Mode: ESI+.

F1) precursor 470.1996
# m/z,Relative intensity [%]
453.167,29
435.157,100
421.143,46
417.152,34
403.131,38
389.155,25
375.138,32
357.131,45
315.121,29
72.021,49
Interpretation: Likely formula C22H28O10 ([M+NH4]+, ion C22H32NO10+). RT 6.4 min.

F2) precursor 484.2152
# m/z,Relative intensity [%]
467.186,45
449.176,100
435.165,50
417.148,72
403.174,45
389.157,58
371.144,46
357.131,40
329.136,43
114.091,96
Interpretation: Ion formula C23H34NO10+; adduct and structure open. RT 6.4 min.

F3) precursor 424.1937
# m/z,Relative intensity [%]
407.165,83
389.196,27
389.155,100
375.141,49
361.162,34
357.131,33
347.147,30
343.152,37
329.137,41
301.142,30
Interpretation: Likely formula C21H26O8 ([M+NH4]+, ion C21H30NO8+). RT 6.4 min.
Annotated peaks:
  375.141 C20H23O7+ (loss of CH7NO)
  361.162 C20H25O6+ (loss of CH5NO2)
  357.131 C20H21O6+ (loss of CH9NO2)
  347.147 C19H23O6+ (loss of C2H7NO2)
  343.152 C20H23O5+ (loss of CH7NO3)
  329.137 C19H21O5+ (loss of C2H9NO3)
  301.142 C18H21O4+ (loss of C3H9NO4)

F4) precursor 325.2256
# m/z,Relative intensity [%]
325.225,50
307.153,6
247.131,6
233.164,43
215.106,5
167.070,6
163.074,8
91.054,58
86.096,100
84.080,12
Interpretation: Likely Denatonium, CC[N+](CC)(CC(=O)Nc1c(C)cccc1C)Cc1ccccc1 or a close isomer (C21H29N2O, [M]+). RT 6.4 min.
Candidates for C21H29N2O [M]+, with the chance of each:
  Denatonium, CC[N+](CC)(CC(=O)Nc1c(C)cccc1C)Cc1ccccc1 0.46
  something else 0.54
Annotated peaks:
  325.225 C21H29N2O+ (precursor)
  233.164 C14H21N2O+ (loss of C7H8)
  91.054 C7H7+
  86.096 C5H12N+
  84.080 C5H10N+

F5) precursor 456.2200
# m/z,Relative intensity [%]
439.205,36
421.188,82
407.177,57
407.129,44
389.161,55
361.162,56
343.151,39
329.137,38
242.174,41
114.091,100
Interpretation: Ion formula C22H34NO9+; adduct and structure open. This scan alone may not settle the call. RT 6.4 min.

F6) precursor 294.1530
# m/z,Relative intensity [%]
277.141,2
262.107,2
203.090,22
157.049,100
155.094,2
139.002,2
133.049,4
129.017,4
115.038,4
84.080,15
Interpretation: [M+NH4]+ of C12H20O7, probably Triethyl citrate, CCOC(=O)CC(O)(CC(=O)OCC)C(=O)OCC. Class: Carboxylic acids and derivatives. RT 6.4 min.
Candidates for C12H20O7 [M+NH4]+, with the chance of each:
  Triethyl citrate, CCOC(=O)CC(O)(CC(=O)OCC)C(=O)OCC 0.87
  something else 0.13
Annotated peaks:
  203.090 C9H15O5+ (loss of C3H9NO2)
  157.049 C7H9O4+ (loss of C5H15NO3)
  133.049 C5H9O4+ (loss of C7H15NO3)
  115.038 C5H7O3+ (loss of C7H17NO4)

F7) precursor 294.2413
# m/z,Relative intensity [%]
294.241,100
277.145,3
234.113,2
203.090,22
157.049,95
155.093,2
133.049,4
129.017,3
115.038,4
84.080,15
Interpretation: Tentative composition C18H32NO2+. This ion alone may not settle the call. Some main peaks are unassigned, so the spectrum may be mixed. RT 6.4 min.

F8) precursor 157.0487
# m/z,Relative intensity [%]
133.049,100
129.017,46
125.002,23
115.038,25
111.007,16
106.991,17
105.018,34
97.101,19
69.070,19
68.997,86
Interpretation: Ion formula C7H9O4+; adduct and structure open. RT 6.4 min.
Annotated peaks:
  129.017 C5H5O4+ (loss of C2H4)
  115.038 C5H7O3+ (loss of C2H2O)
  111.007 C5H3O3+ (loss of C2H6O)
  105.018 C3H5O4+ (loss of C4H4)
  69.070 C5H9+ (loss of C2O4)
  68.997 C3HO2+ (loss of C4H8O2)

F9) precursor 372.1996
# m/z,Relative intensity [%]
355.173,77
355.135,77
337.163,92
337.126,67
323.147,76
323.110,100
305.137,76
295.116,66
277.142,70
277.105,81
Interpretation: Likely formula C18H26O7 ([M+NH4]+, ion C18H30NO7+). RT 6.4 min.
Annotated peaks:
  355.173 C18H27O7+ (loss of NH3)
  337.163 C18H25O6+ (loss of H2O + NH3)
  323.147 C17H23O6+ (loss of CH7NO)
  305.137 C17H21O5+ (loss of CH9NO2)
  295.116 C15H19O6+ (loss of C3H11NO)
  277.142 C16H21O4+ (loss of C2H9NO3)
  277.105 C15H17O5+ (loss of C3H13NO2)

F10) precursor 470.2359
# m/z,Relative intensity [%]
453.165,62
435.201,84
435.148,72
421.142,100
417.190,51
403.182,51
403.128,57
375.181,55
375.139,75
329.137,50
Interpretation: Ion formula C23H36NO9+; adduct and structure open. Some main peaks are unassigned, so the spectrum may be mixed. RT 6.5 min.

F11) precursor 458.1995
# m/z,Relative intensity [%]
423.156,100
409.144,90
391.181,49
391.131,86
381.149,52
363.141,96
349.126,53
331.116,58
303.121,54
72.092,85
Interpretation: Ion formula C21H32NO10+; adduct and structure open. RT 6.5 min.
Annotated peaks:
  391.181 C17H29NO9+•
  363.141 C19H23O7+ (loss of C2H9NO3)
  349.126 C18H21O7+ (loss of C3H11NO3)
  331.116 C18H19O6+ (loss of C3H13NO4)

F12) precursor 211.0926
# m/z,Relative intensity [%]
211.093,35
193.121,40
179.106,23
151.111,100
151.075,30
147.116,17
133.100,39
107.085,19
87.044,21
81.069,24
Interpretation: Likely formula C9H16O4 ([M+Na]+, ion C9H16NaO4+). RT 6.5 min.

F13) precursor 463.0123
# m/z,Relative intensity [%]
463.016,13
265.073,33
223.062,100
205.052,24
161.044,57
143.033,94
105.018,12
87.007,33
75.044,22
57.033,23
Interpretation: Low-mass fragments fit 161.044 C6H9O5+, 143.033 C6H7O4+, 105.018 C3H5O4+, 87.007 C3H3O3+, 75.044 C3H7O2+, 57.033 C3H5O+. RT 6.5 min.

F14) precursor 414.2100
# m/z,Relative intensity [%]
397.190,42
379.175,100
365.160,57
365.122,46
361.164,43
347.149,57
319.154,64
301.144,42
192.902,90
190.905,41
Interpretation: Tentative composition C20H32NO8+. This ion alone may not settle the call. RT 6.5 min.

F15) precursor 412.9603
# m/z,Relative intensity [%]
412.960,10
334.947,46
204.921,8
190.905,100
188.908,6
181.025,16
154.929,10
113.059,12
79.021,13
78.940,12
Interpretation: Likely inorganic or metal-containing ion. This scan alone may not settle the call. RT 6.6 min.

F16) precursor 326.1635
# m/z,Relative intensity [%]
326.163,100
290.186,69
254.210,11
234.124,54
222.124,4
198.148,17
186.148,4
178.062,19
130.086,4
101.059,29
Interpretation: Mass differences fit HCl to 290.186. Low-mass fragments fit 130.086 C6H12NO2+, 101.059 C5H9O2+. RT 6.6 min.

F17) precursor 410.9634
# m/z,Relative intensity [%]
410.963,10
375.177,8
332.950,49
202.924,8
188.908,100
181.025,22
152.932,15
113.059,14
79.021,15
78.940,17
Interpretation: Likely inorganic or metal-containing ion. This scan alone may not settle the call. RT 6.6 min.

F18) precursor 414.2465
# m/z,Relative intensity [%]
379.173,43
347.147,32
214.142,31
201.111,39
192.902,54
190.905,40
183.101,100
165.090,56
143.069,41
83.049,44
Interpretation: Tentative composition C21H36NO7+. RT 6.6 min.
Annotated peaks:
  214.142 C11H20NO3+
  201.111 C10H17O4+
  183.101 C10H15O3+
  165.090 C10H13O2+
  143.069 C7H11O3+
  83.049 C5H7O+

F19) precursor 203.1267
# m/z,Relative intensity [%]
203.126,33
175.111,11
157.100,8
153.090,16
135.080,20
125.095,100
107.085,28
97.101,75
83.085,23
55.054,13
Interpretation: Tentatively COC(=O)CCCCCCCC(=O)O or a related isomer (C10H18O4, [M+H]+). RT 6.6 min.
Candidates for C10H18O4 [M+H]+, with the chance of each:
  COC(=O)CCCCCCCC(=O)O 0.19
  Sebacic acid, O=C(O)CCCCCCCCC(=O)O 0.09
  something else 0.72
Annotated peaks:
  203.126 C10H19O4+ (precursor)
  153.090 C9H13O2+ (loss of CH6O2)
  135.080 C9H11O+ (loss of CH8O3)
  125.095 C8H13O+ (loss of C2H6O3)
  107.085 C8H11+ (loss of C2H8O4)
  97.101 C7H13+ (loss of C3H6O4)
  83.085 C6H11+ (loss of C4H8O4)
  55.054 C4H7+ (loss of C6H12O4)

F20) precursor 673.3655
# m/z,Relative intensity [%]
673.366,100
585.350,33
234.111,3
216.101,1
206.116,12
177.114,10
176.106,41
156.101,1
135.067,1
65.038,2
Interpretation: Tentative formulas, best first: C36H53N2O10+, score 0.36. RT 6.6 min.

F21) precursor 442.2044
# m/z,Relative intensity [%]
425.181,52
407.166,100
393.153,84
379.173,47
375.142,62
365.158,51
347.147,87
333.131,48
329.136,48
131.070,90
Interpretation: Likely formula C21H28O9 ([M+NH4]+, ion C21H32NO9+). RT 6.6 min.
Annotated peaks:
  393.153 C20H25O8+ (loss of CH7NO)
  379.173 C20H27O7+ (loss of CH5NO2)
  375.142 C20H23O7+ (loss of CH9NO2)
  365.158 C19H25O7+ (loss of C2H7NO2)
  347.147 C19H23O6+ (loss of C2H9NO3)
  333.131 C18H21O6+ (loss of C3H11NO3)
  329.136 C19H21O5+ (loss of C2H11NO4)
  131.070 C6H11O3+

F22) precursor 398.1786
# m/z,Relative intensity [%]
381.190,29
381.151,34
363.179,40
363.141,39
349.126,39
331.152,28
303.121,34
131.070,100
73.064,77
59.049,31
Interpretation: Tentative composition C19H28NO8+. This ion alone may not settle the call. RT 6.7 min.
Annotated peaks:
  381.151 C19H25O8+ (loss of NH3)
  349.126 C18H21O7+ (loss of CH7NO)
  303.121 C17H19O5+ (loss of C2H9NO3)
  131.070 C6H11O3+
  73.064 C4H9O+
  59.049 C3H7O+

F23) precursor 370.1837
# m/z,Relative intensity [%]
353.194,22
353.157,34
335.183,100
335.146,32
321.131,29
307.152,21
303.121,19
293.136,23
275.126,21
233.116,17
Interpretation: Likely formula C18H24O7 ([M+NH4]+, ion C18H28NO7+). RT 6.7 min.
Annotated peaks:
  353.157 C18H25O7+ (loss of NH3)
  321.131 C17H21O6+ (loss of CH7NO)
  307.152 C17H23O5+ (loss of CH5NO2)
  303.121 C17H19O5+ (loss of CH9NO2)
  293.136 C16H21O5+ (loss of C2H7NO2)
  275.126 C16H19O4+ (loss of C2H9NO3)
  233.116 C14H17O3+ (loss of C4H11NO4)

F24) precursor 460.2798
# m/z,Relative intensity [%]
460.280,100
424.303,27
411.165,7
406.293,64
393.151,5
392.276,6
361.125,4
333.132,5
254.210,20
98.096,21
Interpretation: Mass differences fit HCl to 424.303. Low-mass fragments fit 98.096 C6H12N+. RT 6.7 min.

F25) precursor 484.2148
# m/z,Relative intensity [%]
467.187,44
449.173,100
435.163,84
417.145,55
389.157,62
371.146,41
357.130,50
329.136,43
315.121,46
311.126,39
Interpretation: Likely formula C23H30O10 ([M+NH4]+, ion C23H34NO10+). RT 6.7 min.
Annotated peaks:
  467.187 C23H31O10+ (loss of NH3)
  435.163 C22H27O9+ (loss of CH7NO)
  389.157 C21H25O7+ (loss of C2H9NO3)
  371.146 C21H23O6+ (loss of C2H11NO4)
  357.130 C20H21O6+ (loss of C3H13NO4)

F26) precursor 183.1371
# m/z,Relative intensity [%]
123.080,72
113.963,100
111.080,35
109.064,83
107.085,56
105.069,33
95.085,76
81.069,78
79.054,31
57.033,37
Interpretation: Ion formula C11H19O2+; adduct and structure open. RT 6.8 min.
Annotated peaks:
  123.080 C8H11O+ (loss of C3H8O)
  111.080 C7H11O+ (loss of C4H8O)
  109.064 C7H9O+ (loss of C4H10O)
  107.085 C8H11+ (loss of C3H8O2)
  105.069 C8H9+ (loss of C3H10O2)
  95.085 C7H11+ (loss of C4H8O2)
  81.069 C6H9+ (loss of C5H10O2)
  79.054 C6H7+ (loss of C5H12O2)
  57.033 C3H5O+ (loss of C8H14O)

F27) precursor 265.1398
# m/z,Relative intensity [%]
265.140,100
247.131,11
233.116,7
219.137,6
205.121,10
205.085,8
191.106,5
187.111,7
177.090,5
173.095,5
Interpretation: Likely formula C13H22O4 ([M+Na]+, ion C13H22NaO4+). This ion alone may not settle the call. RT 6.8 min.
Annotated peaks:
  265.140 C13H22NaO4+ (precursor)
  205.121 C13H17O2+ (loss of H5NaO2)
  191.106 C12H15O2+ (loss of CH7NaO2)
  187.111 C13H15O+ (loss of H7NaO3)
  177.090 C11H13O2+ (loss of C2H9NaO2)
  173.095 C12H13O+ (loss of CH9NaO3)

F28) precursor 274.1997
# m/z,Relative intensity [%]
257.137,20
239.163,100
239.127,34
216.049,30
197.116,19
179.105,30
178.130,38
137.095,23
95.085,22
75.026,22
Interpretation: Likely formula C14H24O4 ([M+NH4]+, ion C14H28NO4+). RT 6.8 min.
Annotated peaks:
  239.163 C14H23O3+ (loss of H2O + NH3)
  197.116 C11H17O3+ (loss of C3H11NO)
  179.105 C11H15O2+ (loss of C3H13NO2)
  137.095 C9H13O+ (loss of C5H15NO3)
  95.085 C7H11+ (loss of C7H17NO4)

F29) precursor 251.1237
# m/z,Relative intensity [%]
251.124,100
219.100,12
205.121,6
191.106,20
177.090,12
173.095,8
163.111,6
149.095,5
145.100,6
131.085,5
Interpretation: Likely formula C12H20O4 ([M+Na]+, ion C12H20NaO4+). This scan alone may not settle the call. RT 6.8 min.
Annotated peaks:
  251.124 C12H20NaO4+ (precursor)
  191.106 C12H15O2+ (loss of H5NaO2)
  177.090 C11H13O2+ (loss of CH7NaO2)
  173.095 C12H13O+ (loss of H7NaO3)
  163.111 C11H15O+ (loss of CH5NaO3)
  149.095 C10H13O+ (loss of C2H7NaO3)
  145.100 C11H13+ (loss of CH7NaO4)
  131.085 C10H11+ (loss of C2H9NaO4)

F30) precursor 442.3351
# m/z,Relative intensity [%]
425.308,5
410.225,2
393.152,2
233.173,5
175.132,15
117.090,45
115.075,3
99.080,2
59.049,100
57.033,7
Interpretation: [M+NH4]+ of C21H44O8, probably PPG (7), CC(O)COC(C)COC(C)COC(C)COC(C)COC(C)COC(C)CO. Class: Organooxygen compounds. RT 6.8 min.
Candidates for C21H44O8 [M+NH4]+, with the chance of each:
  PPG (7), CC(O)COC(C)COC(C)COC(C)COC(C)COC(C)COC(C)CO 0.86
  CC(O)COCC(C)OCC(C)OCC(C)OCC(C)OCC(C)OCC(C)O 0.03
  something else 0.11
Annotated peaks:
  425.308 C21H45O8+ (loss of NH3)
  233.173 C12H25O4+
  175.132 C9H19O3+
  117.090 C6H13O2+
  59.049 C3H7O+
  57.033 C3H5O+

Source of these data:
Listed for the study as a whole: environmental samples, Synechococcus
Instrument: Q Exactive Plus
Preparation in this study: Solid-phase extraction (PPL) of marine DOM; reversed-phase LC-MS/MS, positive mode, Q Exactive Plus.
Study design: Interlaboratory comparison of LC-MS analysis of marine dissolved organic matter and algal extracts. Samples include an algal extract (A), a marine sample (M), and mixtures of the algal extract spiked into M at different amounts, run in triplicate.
Method: positive mode MS2, Q Exactive Plus
Material: marine dissolved organic matter
Study: DOM Inter-Laboratory-LCMS-2021-Lab030
